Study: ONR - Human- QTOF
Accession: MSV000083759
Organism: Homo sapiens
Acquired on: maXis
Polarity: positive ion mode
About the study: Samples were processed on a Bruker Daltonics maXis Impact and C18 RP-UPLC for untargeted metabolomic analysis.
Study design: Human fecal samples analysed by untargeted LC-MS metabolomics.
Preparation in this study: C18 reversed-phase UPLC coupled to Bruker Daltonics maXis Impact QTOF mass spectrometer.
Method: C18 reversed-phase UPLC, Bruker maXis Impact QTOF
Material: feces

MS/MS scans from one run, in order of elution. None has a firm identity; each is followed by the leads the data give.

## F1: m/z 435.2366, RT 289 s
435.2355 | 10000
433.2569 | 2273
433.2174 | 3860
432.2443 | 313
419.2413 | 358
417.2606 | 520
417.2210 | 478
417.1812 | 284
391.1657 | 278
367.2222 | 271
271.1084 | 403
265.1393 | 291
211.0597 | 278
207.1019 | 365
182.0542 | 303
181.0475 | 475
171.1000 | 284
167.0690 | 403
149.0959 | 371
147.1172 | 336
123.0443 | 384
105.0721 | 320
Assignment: Ion formula probably C22H36NaO7+. A better scan would help confirm this.

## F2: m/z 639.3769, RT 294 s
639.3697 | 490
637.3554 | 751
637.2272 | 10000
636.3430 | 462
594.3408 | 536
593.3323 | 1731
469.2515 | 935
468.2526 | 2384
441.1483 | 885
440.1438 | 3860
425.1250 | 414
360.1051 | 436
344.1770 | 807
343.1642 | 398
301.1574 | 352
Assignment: Ion formula C35H51N4O7+; adduct and structure open. A better scan would help confirm this.

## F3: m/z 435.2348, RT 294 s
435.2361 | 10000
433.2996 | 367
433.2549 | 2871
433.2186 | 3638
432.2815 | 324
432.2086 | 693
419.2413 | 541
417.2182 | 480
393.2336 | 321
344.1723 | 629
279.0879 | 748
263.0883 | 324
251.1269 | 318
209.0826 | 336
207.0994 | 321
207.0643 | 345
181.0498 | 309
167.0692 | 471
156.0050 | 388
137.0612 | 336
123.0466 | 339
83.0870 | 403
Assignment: Ion formula probably C22H36NaO7+. A better scan would help confirm this.

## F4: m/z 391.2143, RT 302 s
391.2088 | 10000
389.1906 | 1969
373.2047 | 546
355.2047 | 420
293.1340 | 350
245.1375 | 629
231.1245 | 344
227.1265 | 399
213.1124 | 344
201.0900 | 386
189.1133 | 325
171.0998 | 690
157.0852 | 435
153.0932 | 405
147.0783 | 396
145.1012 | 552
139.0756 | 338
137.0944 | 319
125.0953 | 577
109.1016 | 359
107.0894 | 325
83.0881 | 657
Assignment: Ion formula probably C20H32NaO6+. A better scan would help confirm this. (p = 0.67).
Peak assignments: 391.2088 = C20H32NaO6+ precursor; 293.1340 = C14H22NaO5+ (C6H10O lost); 231.1245 = C11H19O5+ (C9H13NaO lost); 189.1133 = C9H17O4+; 147.0783 = C8H12NaO+; 145.1012 = C11H13+; 139.0756 = C8H11O2+; 109.1016 = C8H13+

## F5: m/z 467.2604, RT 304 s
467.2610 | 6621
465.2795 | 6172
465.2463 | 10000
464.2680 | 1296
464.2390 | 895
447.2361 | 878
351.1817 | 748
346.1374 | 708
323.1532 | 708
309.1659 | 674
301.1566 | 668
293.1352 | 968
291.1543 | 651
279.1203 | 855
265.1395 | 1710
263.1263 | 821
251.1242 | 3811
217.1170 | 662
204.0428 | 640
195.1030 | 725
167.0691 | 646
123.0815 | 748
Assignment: Ion C23H40NaO8+, likely [M+Na]+ of C23H40O8; structure open.

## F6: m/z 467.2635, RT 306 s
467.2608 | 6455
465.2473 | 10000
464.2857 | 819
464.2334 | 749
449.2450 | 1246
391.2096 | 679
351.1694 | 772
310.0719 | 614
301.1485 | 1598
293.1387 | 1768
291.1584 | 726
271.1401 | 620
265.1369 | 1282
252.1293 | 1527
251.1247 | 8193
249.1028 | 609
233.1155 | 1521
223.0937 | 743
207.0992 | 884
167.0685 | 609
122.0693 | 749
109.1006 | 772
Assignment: Ion formula probably C23H40NaO8+. A better scan would help confirm this.

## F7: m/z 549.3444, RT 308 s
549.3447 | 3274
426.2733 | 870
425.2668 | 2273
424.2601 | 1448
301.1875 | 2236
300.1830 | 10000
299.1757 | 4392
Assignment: Ion C32H45N4O4+, likely [M+H]+ of C32H44N4O4; structure open. Likely class: Tetrapyrroles and derivatives. A better scan would help confirm this. (p = 0.89).
Peak assignments: 549.3447 = C32H45N4O4+ precursor; 426.2733 = C25H36N3O3+ (C7H9NO lost); 425.2668 = C27H37O4+ (C5H8N4 lost); 299.1757 = C18H23N2O2+

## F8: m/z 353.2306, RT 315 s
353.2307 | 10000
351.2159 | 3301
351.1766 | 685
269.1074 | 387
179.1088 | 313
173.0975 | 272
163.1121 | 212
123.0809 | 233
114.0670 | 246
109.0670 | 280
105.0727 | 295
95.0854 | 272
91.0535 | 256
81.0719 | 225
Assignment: Ion formula C18H34NaO5+; adduct and structure open. A better scan would help confirm this.

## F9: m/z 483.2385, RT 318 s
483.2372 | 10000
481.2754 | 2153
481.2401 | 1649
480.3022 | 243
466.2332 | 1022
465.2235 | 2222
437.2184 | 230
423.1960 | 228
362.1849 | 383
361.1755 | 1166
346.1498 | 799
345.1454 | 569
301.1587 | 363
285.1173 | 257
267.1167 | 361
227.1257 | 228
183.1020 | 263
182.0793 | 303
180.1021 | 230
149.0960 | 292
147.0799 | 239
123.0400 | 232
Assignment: Ion C26H36NaO7+, likely [M+Na]+ of C26H36O7; structure open. Another ion of the same compound would help confirm this. (p = 0.85).
Peak assignments: 483.2372 = C26H36NaO7+ precursor; 465.2235 = C26H34NaO6+ (H2O lost); 361.1755 = C22H26NaO3+ (C4H10O4 lost); 345.1454 = C23H21O3+ (C3H15NaO4 lost); 301.1587 = C20H22NaO+ (C6H14O6 lost); 183.1020 = C10H15O3+; 149.0960 = C10H13O+; 123.0400 = C5H8NaO2+

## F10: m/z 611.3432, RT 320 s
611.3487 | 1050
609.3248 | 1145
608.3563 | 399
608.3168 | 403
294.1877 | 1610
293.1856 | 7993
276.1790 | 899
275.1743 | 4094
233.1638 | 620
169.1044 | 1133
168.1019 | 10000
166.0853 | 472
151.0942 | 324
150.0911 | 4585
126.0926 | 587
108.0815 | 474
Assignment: Ion C33H47N4O7+, likely [M+H]+ of C33H46N4O7; structure open. Likely class: Tetrapyrroles and derivatives. (p = 0.83).
Peak assignments: 611.3487 = C33H47N4O7+ precursor; 168.1019 = C9H14NO2+; 150.0911 = C9H12NO+; 126.0926 = C7H12NO+; 108.0815 = C7H10N+

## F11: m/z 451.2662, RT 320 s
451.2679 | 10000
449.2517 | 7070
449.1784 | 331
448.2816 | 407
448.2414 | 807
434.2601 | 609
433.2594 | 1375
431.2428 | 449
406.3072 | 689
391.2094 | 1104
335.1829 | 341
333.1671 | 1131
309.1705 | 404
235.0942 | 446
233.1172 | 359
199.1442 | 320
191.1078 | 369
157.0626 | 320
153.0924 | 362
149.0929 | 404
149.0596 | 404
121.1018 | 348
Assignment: Ion formula probably C23H40NaO7+. A better scan would help confirm this.

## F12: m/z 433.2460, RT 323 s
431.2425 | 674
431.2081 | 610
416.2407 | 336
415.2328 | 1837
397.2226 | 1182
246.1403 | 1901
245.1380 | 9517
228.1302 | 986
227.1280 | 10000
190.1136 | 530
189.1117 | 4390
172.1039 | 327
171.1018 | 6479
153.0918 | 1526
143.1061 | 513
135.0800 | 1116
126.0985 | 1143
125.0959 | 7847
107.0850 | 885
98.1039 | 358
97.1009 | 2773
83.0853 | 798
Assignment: Ion formula probably C21H37O9+.
Peak assignments: 415.2328 = C21H35O8+ (H2O lost); 397.2226 = C21H33O7+ (2 H2O lost); 245.1380 = C12H21O5+ (C9H16O4 lost); 227.1280 = C12H19O4+; 189.1117 = C9H17O4+; 171.1018 = C9H15O3+; 153.0918 = C9H13O2+; 143.1061 = C8H15O2+; 135.0800 = C9H11O+; 125.0959 = C8H13O+; 107.0850 = C8H11+; 97.1009 = C7H13+; 83.0853 = C6H11+

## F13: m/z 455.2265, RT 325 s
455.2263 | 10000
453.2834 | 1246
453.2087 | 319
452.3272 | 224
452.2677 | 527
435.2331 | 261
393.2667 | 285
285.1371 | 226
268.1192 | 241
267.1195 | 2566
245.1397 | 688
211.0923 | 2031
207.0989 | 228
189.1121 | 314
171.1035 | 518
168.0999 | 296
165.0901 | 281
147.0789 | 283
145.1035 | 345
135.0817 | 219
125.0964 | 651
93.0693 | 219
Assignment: Ion formula probably C21H36NaO9+. A better scan would help confirm this. (p = 0.89).
Peak assignments: 455.2263 = C21H36NaO9+ precursor; 267.1195 = C12H20NaO5+ (C9H16O4 lost); 245.1397 = C12H21O5+; 211.0923 = C9H16NaO4+; 207.0989 = C10H16NaO3+; 189.1121 = C9H17O4+; 171.1035 = C9H15O3+; 135.0817 = C9H11O+; 125.0964 = C8H13O+

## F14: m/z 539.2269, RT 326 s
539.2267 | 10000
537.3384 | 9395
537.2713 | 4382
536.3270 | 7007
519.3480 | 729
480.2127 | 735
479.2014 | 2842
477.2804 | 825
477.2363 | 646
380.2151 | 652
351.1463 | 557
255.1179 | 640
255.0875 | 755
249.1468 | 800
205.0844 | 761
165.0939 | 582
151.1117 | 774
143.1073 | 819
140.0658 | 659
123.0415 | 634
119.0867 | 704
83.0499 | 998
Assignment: Ion formula C28H36NaO9+; adduct and structure open. A better scan would help confirm this.

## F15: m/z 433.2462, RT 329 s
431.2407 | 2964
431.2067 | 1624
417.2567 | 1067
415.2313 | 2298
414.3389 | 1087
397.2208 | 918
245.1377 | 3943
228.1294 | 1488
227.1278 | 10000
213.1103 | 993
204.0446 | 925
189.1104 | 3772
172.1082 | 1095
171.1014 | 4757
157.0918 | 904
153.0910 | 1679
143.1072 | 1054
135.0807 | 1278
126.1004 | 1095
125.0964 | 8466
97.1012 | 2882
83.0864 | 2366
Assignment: Ion formula probably C21H37O9+.
Peak assignments: 415.2313 = C21H35O8+ (H2O lost); 397.2208 = C21H33O7+ (2 H2O lost); 245.1377 = C12H21O5+ (C9H16O4 lost); 227.1278 = C12H19O4+; 213.1103 = C11H17O4+; 189.1104 = C9H17O4+; 171.1014 = C9H15O3+; 153.0910 = C9H13O2+; 143.1072 = C8H15O2+; 135.0807 = C9H11O+; 125.0964 = C8H13O+; 97.1012 = C7H13+; 83.0864 = C6H11+

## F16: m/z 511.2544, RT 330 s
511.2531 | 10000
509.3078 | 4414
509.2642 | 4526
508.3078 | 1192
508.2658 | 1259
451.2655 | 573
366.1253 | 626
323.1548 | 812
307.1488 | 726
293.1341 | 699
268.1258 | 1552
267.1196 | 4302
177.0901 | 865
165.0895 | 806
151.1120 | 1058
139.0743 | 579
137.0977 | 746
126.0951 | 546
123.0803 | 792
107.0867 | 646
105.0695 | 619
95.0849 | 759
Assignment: Ion formula probably C24H40NaO10+. A better scan would help confirm this. (p = 0.71).
Peak assignments: 511.2531 = C24H40NaO10+ precursor; 307.1488 = C15H24NaO5+; 293.1341 = C14H22NaO5+; 151.1120 = C10H15O+; 137.0977 = C9H13O+; 123.0803 = C8H11O+; 107.0867 = C8H11+

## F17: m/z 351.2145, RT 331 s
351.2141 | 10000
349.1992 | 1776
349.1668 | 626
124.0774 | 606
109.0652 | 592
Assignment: Ion formula probably C20H31O5+. A better scan would help confirm this.

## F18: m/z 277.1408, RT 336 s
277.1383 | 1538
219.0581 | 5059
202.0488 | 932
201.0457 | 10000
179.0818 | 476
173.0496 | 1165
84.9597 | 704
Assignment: Ion formula C14H22NaO4+; adduct and structure open. Another ion of the same compound would help confirm this. Much of the strong signal is not assigned to this ion.

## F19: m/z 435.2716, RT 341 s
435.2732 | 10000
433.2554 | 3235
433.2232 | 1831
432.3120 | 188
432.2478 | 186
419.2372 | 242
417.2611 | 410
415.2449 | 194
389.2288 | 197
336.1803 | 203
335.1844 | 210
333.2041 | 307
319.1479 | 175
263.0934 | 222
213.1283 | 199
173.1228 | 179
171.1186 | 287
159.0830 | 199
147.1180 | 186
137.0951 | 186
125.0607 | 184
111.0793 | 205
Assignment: Ion formula probably C23H40NaO6+. A better scan would help confirm this.

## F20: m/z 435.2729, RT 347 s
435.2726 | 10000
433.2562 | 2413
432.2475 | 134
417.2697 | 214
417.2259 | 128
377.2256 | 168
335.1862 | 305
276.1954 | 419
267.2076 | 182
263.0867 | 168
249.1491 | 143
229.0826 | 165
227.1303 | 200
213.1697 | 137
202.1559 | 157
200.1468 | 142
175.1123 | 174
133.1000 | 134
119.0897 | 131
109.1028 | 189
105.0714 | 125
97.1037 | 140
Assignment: Ion formula probably C23H40NaO6+. A better scan would help confirm this.

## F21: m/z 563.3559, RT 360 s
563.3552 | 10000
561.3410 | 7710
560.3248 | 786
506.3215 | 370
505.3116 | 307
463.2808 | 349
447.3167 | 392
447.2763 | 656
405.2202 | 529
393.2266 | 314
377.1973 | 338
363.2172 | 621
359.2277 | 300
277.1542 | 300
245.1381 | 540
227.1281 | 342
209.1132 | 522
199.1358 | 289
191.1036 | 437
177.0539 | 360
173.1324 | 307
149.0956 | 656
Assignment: Ion formula probably C30H52NaO8+.

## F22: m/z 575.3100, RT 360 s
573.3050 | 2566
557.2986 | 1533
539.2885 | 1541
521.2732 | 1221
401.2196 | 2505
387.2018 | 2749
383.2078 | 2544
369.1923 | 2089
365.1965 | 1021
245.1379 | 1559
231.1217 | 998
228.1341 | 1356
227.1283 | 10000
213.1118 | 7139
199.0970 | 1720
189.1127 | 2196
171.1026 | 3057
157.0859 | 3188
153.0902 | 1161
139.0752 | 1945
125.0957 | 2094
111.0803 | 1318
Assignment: Ion formula probably C28H47O12+.
Peak assignments: 557.2986 = C28H45O11+ (H2O lost); 539.2885 = C28H43O10+ (2 H2O lost); 521.2732 = C28H41O9+ (3 H2O lost); 401.2196 = C20H33O8+ (C8H14O4 lost); 387.2018 = C19H31O8+ (C9H16O4 lost); 383.2078 = C20H31O7+ (C8H16O5 lost); 369.1923 = C19H29O7+; 365.1965 = C20H29O6+; 245.1379 = C12H21O5+; 231.1217 = C11H19O5+; 227.1283 = C12H19O4+; 213.1118 = C11H17O4+; 199.0970 = C10H15O4+; 189.1127 = C9H17O4+; 171.1026 = C9H15O3+; 157.0859 = C8H13O3+; 153.0902 = C9H13O2+; 139.0752 = C8H11O2+; 125.0957 = C8H13O+; 111.0803 = C7H11O+
